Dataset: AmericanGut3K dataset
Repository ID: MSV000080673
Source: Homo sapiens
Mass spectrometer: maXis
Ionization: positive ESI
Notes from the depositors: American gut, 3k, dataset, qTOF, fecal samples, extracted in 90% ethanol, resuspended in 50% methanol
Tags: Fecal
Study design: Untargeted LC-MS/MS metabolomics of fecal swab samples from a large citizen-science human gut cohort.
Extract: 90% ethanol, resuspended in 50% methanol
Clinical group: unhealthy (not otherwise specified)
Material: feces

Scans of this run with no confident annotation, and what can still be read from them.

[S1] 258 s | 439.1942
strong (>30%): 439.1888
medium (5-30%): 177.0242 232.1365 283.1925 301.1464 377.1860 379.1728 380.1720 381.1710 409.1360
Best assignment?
Precursor loses C2H4O2 to 379.1728.

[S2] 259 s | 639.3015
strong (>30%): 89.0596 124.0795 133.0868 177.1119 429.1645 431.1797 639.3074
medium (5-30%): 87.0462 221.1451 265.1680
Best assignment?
By mass alone: 89.0596 C4H9O2+. Often a marker: 89.0596 (polyethylene glycol unit); isomers are possible.

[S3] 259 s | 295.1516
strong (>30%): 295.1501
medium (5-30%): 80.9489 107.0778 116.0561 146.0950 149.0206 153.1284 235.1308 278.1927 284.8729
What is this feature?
Tentative composition C14H24NaO5+. A better scan would help confirm this.

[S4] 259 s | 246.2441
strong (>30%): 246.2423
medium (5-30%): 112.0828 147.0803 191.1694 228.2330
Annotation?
Tentative composition C14H32NO2+. A better scan would help confirm this.

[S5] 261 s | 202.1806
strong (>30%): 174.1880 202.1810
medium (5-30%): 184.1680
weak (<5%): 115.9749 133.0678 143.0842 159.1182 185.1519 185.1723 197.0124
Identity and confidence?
The ion is C11H24NO2+. A better scan would help confirm this.

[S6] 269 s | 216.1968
strong (>30%): 174.1851 [C10H24NO+ (C2H2O lost)] 216.1960 [C12H26NO2+ (precursor)]
medium (5-30%): 87.0449 [C4H7O2+ (C8H19N lost)] 170.1543 [C10H20NO+ (C2H6O lost)] 188.1600 193.1350 198.1855 [C12H24NO+ (H2O lost)]
weak (<5%): 136.9324 156.1749 [C10H22N+ (C2H4O2 lost)] 186.9199
Best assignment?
Ion C12H26NO2+, likely [M+H]+ of C12H25NO2; structure open. A better scan would help confirm this.
Structure candidates for C12H25NO2 [M+H]+, most likely first: CC(=O)NCCCCCCCCCCO (in silico) (0.16); something else (0.84)

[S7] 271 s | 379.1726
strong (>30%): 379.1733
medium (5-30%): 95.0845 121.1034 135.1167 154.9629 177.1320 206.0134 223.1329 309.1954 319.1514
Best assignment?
The ion is C18H28NaO7+. A better scan would help confirm this.

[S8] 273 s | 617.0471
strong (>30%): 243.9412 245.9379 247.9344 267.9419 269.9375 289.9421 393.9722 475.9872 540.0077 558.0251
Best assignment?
Reads as inorganic or metal-containing ion.

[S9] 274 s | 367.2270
strong (>30%): 121.0645 [C8H9O+] 147.0805 [C10H11O+] 367.2278 [C24H31O3+ (precursor)]
medium (5-30%): 135.0809 [C9H11O+] 171.0829 173.0952 [C12H13O+ (C12H18O2 lost)] 189.1308 225.1265 [C16H17O+ (C8H14O2 lost)] 331.2055 [C24H27O+ (2 H2O lost)] 349.2172 [C24H29O2+ (H2O lost)]
Best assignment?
The ion is C24H31O3+. A better scan would help confirm this.

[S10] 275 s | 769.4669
strong (>30%): 367.2274 [C24H31O3+] 385.2376 [C24H33O4+]
medium (5-30%): 135.0812 [C9H11O+] 147.0813 173.0966 [C12H13O+] 321.2222 [C23H29O+] 331.2060 [C24H27O+] 349.2172 [C24H29O2+] 368.2300 386.2413
Best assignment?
Tentative composition C48H65O8+.

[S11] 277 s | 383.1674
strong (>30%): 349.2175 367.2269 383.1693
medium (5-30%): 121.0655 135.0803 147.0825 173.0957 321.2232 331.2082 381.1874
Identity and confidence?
Ion C17H28NaO8+, likely [M+Na]+ of C17H28O8; structure open. Much of the strong signal is not assigned to this ion.

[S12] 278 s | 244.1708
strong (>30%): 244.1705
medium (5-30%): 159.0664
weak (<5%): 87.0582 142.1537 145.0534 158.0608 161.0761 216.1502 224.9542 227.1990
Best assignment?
The ion is C16H22NO+. A better scan would help confirm this.

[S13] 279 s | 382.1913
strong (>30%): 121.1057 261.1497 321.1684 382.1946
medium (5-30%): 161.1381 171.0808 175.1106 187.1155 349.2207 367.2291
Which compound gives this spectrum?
Tentative composition C22H25FN3O2+. A better scan would help confirm this.

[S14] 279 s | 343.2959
strong (>30%): 240.2331 [C15H30NO+ (C4H9NO2 lost)]
medium (5-30%): 241.2363 343.2953 [C19H39N2O3+ (precursor)]
Which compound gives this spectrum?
The ion is C19H39N2O3+. A better scan would help confirm this.

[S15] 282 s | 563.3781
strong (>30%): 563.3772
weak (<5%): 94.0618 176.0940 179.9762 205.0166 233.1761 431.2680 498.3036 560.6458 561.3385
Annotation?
The ion is C27H56NaO10+. Another ion of the same compound would help confirm this.

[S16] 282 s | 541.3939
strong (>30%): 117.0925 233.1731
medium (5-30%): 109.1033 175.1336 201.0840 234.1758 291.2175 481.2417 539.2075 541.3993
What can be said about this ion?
The ion is C27H57O10+. Much of the strong signal is not assigned to this ion.

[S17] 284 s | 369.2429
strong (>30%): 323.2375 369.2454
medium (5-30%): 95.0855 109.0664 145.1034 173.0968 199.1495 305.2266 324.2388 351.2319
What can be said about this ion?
Precursor loses H2O to 351.2319, CH2O2 to 323.2375, CH2O2 + H2O to 305.2266. By mass alone: 95.0855 C7H11+.

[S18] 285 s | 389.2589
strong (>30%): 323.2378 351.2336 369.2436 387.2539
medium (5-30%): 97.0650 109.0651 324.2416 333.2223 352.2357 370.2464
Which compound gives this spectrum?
By mass alone: 109.0651 C7H9O+, 97.0650 C6H9O+.

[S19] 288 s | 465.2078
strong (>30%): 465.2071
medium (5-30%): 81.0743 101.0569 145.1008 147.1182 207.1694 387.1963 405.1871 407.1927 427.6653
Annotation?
Tentative composition C22H34NaO9+. A better scan would help confirm this.

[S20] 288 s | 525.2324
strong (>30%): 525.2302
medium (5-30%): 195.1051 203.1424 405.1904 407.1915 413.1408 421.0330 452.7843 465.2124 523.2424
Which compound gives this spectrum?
Tentative composition C24H38NaO11+. A better scan would help confirm this.

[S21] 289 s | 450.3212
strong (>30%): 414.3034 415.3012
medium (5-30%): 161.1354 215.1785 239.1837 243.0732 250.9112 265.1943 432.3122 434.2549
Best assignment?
The ion is C26H44NO5+.

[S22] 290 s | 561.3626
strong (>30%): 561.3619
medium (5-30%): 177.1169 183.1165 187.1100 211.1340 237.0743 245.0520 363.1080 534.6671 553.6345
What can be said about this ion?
Tentative composition C27H54NaO10+. Another ion of the same compound would help confirm this.

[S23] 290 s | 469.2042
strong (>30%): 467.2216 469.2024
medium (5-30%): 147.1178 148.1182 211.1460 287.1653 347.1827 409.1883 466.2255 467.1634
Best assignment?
Tentative composition C21H34NaO10+.

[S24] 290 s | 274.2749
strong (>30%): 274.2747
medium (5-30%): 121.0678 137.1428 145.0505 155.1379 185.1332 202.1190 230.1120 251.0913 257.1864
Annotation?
Tentative composition C16H36NO2+. A better scan would help confirm this.

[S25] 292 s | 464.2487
strong (>30%): 147.1157 [C11H15+] 387.2037
medium (5-30%): 79.0568 119.0873 120.0925 148.1212 272.2131 [C19H28O+•] 285.1642 327.1811 [C17H27O6+ (C4H11NO4 lost)] 409.1578
Best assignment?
Tentative composition C21H38NO10+.

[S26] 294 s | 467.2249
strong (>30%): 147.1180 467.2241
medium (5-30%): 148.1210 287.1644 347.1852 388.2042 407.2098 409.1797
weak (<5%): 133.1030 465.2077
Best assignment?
Tentative composition C22H36NaO9+. A better scan would help confirm this.

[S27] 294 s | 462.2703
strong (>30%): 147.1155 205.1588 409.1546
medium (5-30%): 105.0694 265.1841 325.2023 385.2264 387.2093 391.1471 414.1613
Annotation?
The ion is C22H40NO9+. A better scan would help confirm this. Much of the strong signal is not assigned to this ion.

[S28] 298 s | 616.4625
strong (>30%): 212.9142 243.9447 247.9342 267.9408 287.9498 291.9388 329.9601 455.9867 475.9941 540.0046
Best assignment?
Tentative composition C30H66NO11+. A better scan would help confirm this. Much of the strong signal is not assigned to this ion.

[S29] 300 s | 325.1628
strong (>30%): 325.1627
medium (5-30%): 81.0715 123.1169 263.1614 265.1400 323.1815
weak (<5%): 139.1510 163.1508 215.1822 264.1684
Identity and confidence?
Tentative composition C15H26NaO6+. A better scan would help confirm this.

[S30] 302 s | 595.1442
strong (>30%): 149.0238 [C8H5O3+] 193.0501 [C10H9O4+] 237.0775 385.0904 [C20H17O8+] 577.1359 [C30H25O12+ (H2O lost)]
medium (5-30%): 359.0724 386.0995 [C20H18O8+•] 429.1164 [C22H21O9+ (C8H6O4 lost)] 430.1059 578.1394
Identity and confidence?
[M+H]+ of C30H26O13; best candidate, uncertain: O=C(O)c1ccc(C(=O)OCCOC(=O)c2ccc(C(=O)OCCOC(=O)c3ccc(C(=O)OCCO)cc3)cc2)cc1.
Structure candidates for C30H26O13 [M+H]+, most likely first: O=C(O)c1ccc(C(=O)OCCOC(=O)c2ccc(C(=O)OCCOC(=O)c3ccc(C(=O)OCCO)cc3)cc2)cc1 (0.59); something else (0.41)

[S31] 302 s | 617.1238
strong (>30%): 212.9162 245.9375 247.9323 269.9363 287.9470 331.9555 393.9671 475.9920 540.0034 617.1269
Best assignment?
The ion is C30H26NaO13+. Another ion of the same compound would help confirm this. Much of the strong signal is not assigned to this ion.

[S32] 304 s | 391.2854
strong (>30%): 309.2595 355.2617 [C24H35O2+ (2 H2O lost)] 373.2745 [C24H37O3+ (H2O lost)] 391.2860 [C24H39O4+ (precursor)]
medium (5-30%): 121.0991 149.1349 310.2694 337.2605 356.2687 [C24H36O2+•] 389.3160
Best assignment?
[M+H]+ of C24H38O4; probably 12-Ketolithocholic acid, CC(CCC(=O)O)C1CCC2C3CCC4CC(O)CCC4(C)C3CC(=O)C12C or a near isomer. Class: Steroids and steroid derivatives. A better scan would help confirm this.
Structure candidates for C24H38O4 [M+H]+, most likely first: 12-Ketolithocholic acid, CC(CCC(=O)O)C1CCC2C3CCC4CC(O)CCC4(C)C3CC(=O)C12C (0.34); 3beta-Hydroxy-11-oxo-5beta-cholan-24-oic Acid, CC(CCC(=O)O)C1CCC2C3CCC4CC(O)CCC4(C)C3C(=O)CC12C (0.11); 7beta-Hydroxy-12-oxo-5beta-cholan-24-oic Acid, CC(CCC(=O)O)C1CCC2C3C(O)CC4CCCCC4(C)C3CC(=O)C12C (0.06); CC(CCC(=O)O)C1CCC2C3CC(=O)C4CC(O)CCC4(C)C3CCC12C (0.04); 3a,7k-chenodeoxy-cholic-acid, CC(CCC(=O)O)C1CCC2C3C(=O)CC4CC(O)CCC4(C)C3CCC12C (0.03); something else (0.42)

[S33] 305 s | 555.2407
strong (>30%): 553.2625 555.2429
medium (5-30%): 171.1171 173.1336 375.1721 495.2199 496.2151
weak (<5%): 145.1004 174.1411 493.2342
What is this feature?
Tentative composition C25H40NaO12+. Another ion of the same compound would help confirm this.

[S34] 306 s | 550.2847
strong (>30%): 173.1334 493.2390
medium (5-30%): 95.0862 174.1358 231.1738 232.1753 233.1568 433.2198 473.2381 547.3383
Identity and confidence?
Tentative composition C25H44NO12+. A better scan would help confirm this.
